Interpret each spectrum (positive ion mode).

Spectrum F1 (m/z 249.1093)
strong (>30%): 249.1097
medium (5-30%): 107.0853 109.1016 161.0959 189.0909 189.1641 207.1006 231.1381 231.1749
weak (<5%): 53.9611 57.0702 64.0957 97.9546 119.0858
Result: Tentative composition C12H18NaO4+. (p = 0.65). RT = 12.5 min.
Assigned peaks: m/z 57.0702 C4H9+; m/z 107.0853 C8H11+; m/z 109.1016 C8H13+; m/z 119.0858 C9H11+; m/z 161.0959 C11H13O+ (CH5NaO3 lost); m/z 189.0909 C12H13O2+ (H5NaO2 lost); m/z 207.1006 C12H15O3+ (H3NaO lost); m/z 249.1097 C12H18NaO4+ precursor
Structure candidates for C12H18O4 [M+Na]+, most likely first: methyl 2-(3-acetyloxy-2,2-dimethylcyclopentylidene)acetate, COC(=O)C=C1CCC(OC(C)=O)C1(C)C (0.10); methyl 5-acetyloxy-3-ethylcyclohex-3-ene-1-carboxylate, CCC1=CC(OC(C)=O)CC(C(=O)OC)C1 (0.05); CC(=O)OC1CCC2C(OC(C)=O)CCC12 (0.03); none of these (0.82)

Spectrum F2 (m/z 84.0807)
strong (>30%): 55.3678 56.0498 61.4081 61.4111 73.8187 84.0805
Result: Ion formula C5H10N+; adduct and structure open. A better scan would help confirm this. RT = 12.5 min

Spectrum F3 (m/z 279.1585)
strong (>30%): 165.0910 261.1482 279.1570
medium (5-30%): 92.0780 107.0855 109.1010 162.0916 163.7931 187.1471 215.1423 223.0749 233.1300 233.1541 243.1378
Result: Candidate ion formulas, none certain: C16H23O4+ (55% of fragment height). Top candidate: [M+H]+ of C16H22O4. If C16H23O4+: peaks explained: 261.1482 C16H21O3+, 243.1378 C16H19O2+, 233.1541 C15H21O2+, 215.1423 C15H19O+, 187.1471 C14H19+, 165.0910 C10H13O2+, 109.1010 C8H13+, 107.0855 C8H11+. Losses from the precursor: H2O to 261.1482, 2 H2O to 243.1378, CH2O2 to 233.1541, CH2O2 + H2O to 215.1423. RT = 12.0 min

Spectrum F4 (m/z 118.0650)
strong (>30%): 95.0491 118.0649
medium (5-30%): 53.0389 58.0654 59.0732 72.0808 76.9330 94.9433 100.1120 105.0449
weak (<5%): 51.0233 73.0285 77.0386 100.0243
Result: Ion formula C8H8N+; adduct and structure open. RT = 12.0 min

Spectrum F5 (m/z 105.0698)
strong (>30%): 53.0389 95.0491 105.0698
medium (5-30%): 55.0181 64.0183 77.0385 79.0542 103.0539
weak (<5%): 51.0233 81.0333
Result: Ion formula C8H9+; adduct and structure open. RT = 12.0 min

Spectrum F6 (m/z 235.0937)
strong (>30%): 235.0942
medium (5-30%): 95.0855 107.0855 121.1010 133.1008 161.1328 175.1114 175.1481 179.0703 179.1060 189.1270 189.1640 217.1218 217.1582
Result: Tentative composition C11H16NaO4+. This ion alone may not settle the call. RT = 12.0 min

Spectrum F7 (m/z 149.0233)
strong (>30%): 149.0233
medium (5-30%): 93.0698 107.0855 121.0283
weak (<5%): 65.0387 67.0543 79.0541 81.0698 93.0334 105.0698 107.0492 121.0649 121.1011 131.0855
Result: Ion formula C8H5O3+; adduct and structure open. RT = 12.0 min

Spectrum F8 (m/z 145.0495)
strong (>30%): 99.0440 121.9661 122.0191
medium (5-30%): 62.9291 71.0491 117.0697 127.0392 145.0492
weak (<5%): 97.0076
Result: Ion formula C6H9O4+; adduct and structure open. Much of the strong signal is not assigned to this ion. RT = 12.5 min

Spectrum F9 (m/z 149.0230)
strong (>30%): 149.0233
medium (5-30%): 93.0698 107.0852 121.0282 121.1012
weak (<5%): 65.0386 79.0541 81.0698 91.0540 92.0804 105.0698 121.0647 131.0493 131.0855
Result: Ion formula C8H5O3+; adduct and structure open. RT = 12.4 min

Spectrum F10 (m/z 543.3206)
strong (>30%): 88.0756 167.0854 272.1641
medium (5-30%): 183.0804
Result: Tentative composition C34H43N2O4+. Class: Benzene and substituted derivatives. (p = 0.69). RT = 12.1 min.
Assigned peaks: m/z 88.0756 C4H10NO+; m/z 167.0854 C13H11+; m/z 183.0804 C13H11O+; m/z 272.1641 C17H22NO2+

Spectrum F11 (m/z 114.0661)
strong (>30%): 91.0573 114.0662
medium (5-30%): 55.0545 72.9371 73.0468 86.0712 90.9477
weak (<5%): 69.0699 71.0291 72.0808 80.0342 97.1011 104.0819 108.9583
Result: Tentative composition C4H8N3O+. The call may need more than this one scan. RT = 12.4 min

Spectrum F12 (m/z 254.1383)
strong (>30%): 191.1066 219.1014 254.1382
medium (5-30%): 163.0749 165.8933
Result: Tentative composition C13H20NO4+. (p = 0.78). RT = 12.2 min.
Assigned peaks: m/z 163.0749 C10H11O2+ (C3H9NO2 lost); m/z 191.1066 C12H15O2+ (CH5NO2 lost); m/z 219.1014 C13H15O3+ (H2O + NH3 lost); m/z 254.1382 C13H20NO4+ precursor

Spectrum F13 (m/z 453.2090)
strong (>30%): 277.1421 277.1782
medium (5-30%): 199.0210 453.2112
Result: C21H34NaO9+; most likely C21H34O9 as [M+Na]+. No structure assigned. (p = 0.86). RT = 12.3 min.
Assigned peaks: m/z 199.0210 C6H8NaO6+; m/z 277.1782 C15H26NaO3+; m/z 453.2112 C21H34NaO9+ precursor

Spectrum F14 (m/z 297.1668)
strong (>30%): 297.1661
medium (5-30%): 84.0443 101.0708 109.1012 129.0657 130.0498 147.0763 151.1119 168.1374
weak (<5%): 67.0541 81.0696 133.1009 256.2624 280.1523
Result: Low-mass fragments fit 147.0763 C5H11N2O3+, 133.1009 C10H13+, 109.1012 C8H13+, 101.0708 C4H9N2O+, 84.0443 C4H6NO+, 81.0696 C6H9+, 67.0541 C5H7+. Possible markers: 84.0443 (glutamate or glutamine fragment). RT = 12.0 min

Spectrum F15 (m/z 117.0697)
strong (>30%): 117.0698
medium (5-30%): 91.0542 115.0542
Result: Ion formula C9H9+; adduct and structure open. RT = 12.2 min

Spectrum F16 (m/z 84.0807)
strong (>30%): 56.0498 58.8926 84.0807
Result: Ion formula C5H10N+; adduct and structure open. A better scan would help confirm this. (p = 0.98). RT = 12.2 min.
Assigned peaks: m/z 56.0498 C3H6N+ (C2H4 lost); m/z 84.0807 C5H10N+ precursor
Structure candidates for C5H11NO [M+H-H2O]+, most likely first: Prolinol, OCC1CCCN1 (0.08); piperidin-4-ol, OC1CCNCC1 (0.03); none of these (0.89)

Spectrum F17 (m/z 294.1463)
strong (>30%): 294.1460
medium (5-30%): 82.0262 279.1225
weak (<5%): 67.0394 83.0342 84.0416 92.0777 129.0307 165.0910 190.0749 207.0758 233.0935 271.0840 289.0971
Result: Tentative composition C17H21NNaO2+. (p = 0.51). RT = 12.1 min.
Assigned peaks: m/z 82.0262 C2H5NNaO+; m/z 84.0416 C2H7NNaO+; m/z 129.0307 C7H6NaO+; m/z 165.0910 C10H13O2+; m/z 233.0935 C15H14NaO+ (C2H7NO lost); m/z 279.1225 C16H18NNaO2+•; m/z 294.1460 C17H21NNaO2+ precursor

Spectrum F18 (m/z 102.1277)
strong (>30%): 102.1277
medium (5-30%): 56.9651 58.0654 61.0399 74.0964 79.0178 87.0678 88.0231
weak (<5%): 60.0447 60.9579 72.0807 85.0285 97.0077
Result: Tentative composition C6H16N+. RT = 12.4 min

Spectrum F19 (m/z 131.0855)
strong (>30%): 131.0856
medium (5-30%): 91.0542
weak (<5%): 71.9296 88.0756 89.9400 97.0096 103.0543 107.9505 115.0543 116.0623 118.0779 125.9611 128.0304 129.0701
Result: Ion formula C10H11+; adduct and structure open. A better scan would help confirm this. (p = 0.98). RT = 12.1 min.
Assigned peaks: m/z 91.0542 C7H7+ (C3H4 lost); m/z 103.0543 C8H7+ (C2H4 lost); m/z 115.0543 C9H7+ (CH4 lost); m/z 116.0623 C9H8+•; m/z 131.0856 C10H11+ precursor

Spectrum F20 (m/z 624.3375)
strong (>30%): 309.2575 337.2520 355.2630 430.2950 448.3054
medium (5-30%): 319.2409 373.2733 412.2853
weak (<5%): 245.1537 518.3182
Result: C32H50NO11+; most likely C32H49NO11 as [M+H]+. No structure assigned. Class: Steroids and steroid derivatives. (p = 0.90). RT = 12.5 min.
Assigned peaks: m/z 245.1537 C16H21O2+; m/z 309.2575 C23H33+; m/z 319.2409 C24H31+; m/z 337.2520 C24H33O+; m/z 355.2630 C24H35O2+; m/z 373.2733 C24H37O3+; m/z 412.2853 C26H38NO3+; m/z 430.2950 C26H40NO4+; m/z 448.3054 C26H42NO5+
Structure candidates for C32H49NO11 [M+H]+, most likely first: CC(CCC(=O)NCC(=O)O)C1CCC2C3CCC4CC(OC(=O)C(O)C(O)C(O)C(O)C=O)CCC4(C)C3CC(=O)C12C (in silico) (0.12); CC(CCC(=O)NCC(=O)O)C1CCC2C3CCC4CC(OC5OC(C(=O)O)C(O)C(O)C5O)CCC4(C)C3CC(=O)C12C (in silico) (0.03); none of these (0.85)

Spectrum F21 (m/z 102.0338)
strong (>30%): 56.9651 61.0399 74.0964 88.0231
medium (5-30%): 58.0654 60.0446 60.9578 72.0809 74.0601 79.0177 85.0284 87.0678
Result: Unassigned. RT = 12.1 min

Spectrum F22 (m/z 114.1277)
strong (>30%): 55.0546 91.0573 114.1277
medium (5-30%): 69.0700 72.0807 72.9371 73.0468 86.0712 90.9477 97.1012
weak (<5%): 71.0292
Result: Ion formula C7H16N+; adduct and structure open. May be an in-source fragment. RT = 12.4 min

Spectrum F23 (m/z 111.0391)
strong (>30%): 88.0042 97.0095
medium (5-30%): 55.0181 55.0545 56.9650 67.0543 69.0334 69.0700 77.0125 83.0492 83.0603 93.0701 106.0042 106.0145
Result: No annotation. RT = 12.4 min

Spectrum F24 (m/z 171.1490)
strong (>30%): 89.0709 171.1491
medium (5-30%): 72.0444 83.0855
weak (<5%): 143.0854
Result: C9H19N2O+; most likely C9H18N2O as [M+H]+. No structure assigned. (p = 0.89). RT = 12.4 min.
Assigned peaks: m/z 72.0444 C3H6NO+ (C6H13N lost); m/z 83.0855 C6H11+ (C3H8N2O lost); m/z 89.0709 C3H9N2O+ (C6H10 lost); m/z 171.1491 C9H19N2O+ precursor
Structure candidates for C9H18N2O [M+H]+, most likely first: 3-Cyclohexyl-1,1-dimethylurea, CN(C)C(=O)NC1CCCCC1 (0.28); none of these (0.72)

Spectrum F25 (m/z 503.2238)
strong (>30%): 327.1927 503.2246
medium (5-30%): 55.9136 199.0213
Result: C25H36NaO9+; most likely C25H36O9 as [M+Na]+. No structure assigned. (p = 0.89). RT = 12.2 min.
Assigned peaks: m/z 199.0213 C6H8NaO6+; m/z 327.1927 C19H28NaO3+; m/z 503.2246 C25H36NaO9+ precursor
Structure candidates for C25H36O9 [M+Na]+, most likely first: 11-Oxo-androsterone glucuronide, CC12CC(=O)C3C(CCC4CC(OC5OC(C(=O)O)C(O)C(O)C5O)CCC43C)C1CCC2=O (0.22); none of these (0.78)

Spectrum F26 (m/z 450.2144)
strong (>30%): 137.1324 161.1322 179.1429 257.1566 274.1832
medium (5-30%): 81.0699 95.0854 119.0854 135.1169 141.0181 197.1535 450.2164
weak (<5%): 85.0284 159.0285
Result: Candidate ion formulas, none certain: C20H36NO8S+ (98% of fragment height). Losses from the precursor: C6H8O6 to 274.1832. Low-mass fragments fit 161.1322 C12H17+, 141.0181 C6H5O4+, 137.1324 C10H17+, 135.1169 C10H15+, 119.0854 C9H11+, 95.0854 C7H11+, 81.0699 C6H9+. RT = 12.4 min

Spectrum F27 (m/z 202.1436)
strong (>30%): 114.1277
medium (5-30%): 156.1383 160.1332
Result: Likely N-Acetylaminooctanoic acid, CCCCCCC(NC(C)=O)C(=O)O (C10H19NO3, [M+H]+). Class: Carboxylic acids and derivatives. (p = 0.73). RT = 12.4 min.
Assigned peaks: m/z 114.1277 C7H16N+ (C3H4O3 lost); m/z 156.1383 C9H18NO+ (CH2O2 lost); m/z 160.1332 C8H18NO2+ (C2H2O lost)
Structure candidates for C10H19NO3 [M+H]+, most likely first: N-Acetylaminooctanoic acid, CCCCCCC(NC(C)=O)C(=O)O (0.73); none of these (0.27)

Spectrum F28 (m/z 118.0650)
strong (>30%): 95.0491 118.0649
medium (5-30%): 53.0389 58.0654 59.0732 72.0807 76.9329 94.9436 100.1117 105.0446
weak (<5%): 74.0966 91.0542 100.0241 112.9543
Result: Ion formula C8H8N+; adduct and structure open. RT = 12.5 min

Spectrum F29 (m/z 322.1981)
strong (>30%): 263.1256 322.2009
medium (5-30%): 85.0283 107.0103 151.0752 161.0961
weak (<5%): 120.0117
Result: Tentative composition C16H29NNaO4+. (p = 0.60). RT = 11.9 min.
Assigned peaks: m/z 85.0283 C4H5O2+; m/z 107.0103 C4H4NaO2+; m/z 151.0752 C9H11O2+; m/z 161.0961 C11H13O+; m/z 263.1256 C13H20NaO4+ (C3H9N lost); m/z 322.2009 C16H29NNaO4+ precursor

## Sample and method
Sample origin: Homo sapiens
Preparation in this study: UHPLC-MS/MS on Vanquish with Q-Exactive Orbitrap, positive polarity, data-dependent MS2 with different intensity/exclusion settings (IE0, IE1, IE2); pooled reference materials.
Material: urine
Treatment: smokers
Method: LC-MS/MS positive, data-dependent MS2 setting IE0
Project: Metabolomic Profiling of Biological Reference Materials using a Multi-Platform High Resolution Mass Spectrometric Approach
